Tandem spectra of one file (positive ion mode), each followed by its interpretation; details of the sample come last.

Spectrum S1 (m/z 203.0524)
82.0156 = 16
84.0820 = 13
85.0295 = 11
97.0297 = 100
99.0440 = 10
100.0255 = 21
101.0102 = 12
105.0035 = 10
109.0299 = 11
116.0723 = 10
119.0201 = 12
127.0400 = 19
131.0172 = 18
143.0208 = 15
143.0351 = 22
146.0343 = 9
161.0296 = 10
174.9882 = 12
No confident match or formula. Retention time: 39 s.

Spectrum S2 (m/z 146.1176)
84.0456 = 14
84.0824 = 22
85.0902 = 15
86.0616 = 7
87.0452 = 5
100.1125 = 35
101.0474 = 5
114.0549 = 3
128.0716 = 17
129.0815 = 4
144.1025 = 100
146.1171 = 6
The ion is C7H16NO2+. This scan alone may not settle the call. Retention time: 41 s.

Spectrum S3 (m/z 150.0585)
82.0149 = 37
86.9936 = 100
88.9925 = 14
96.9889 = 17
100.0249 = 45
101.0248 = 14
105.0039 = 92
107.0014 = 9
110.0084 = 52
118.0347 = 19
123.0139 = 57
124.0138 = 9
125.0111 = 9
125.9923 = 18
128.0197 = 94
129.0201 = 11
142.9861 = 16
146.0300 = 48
The ion is C5H12NO2S+. This scan alone may not settle the call. Much of the strong signal is not assigned to this ion. Retention time: 45 s.

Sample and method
Source: Kyphosus cinerascens
Acquired on: maXis
Preparation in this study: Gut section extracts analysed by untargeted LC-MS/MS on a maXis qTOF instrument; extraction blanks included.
Setting: wild-caught
Treatment: wild diet
Material: hindgut
Study: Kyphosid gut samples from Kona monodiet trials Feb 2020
Tags: fish, seaweed, digestion, metabolomics
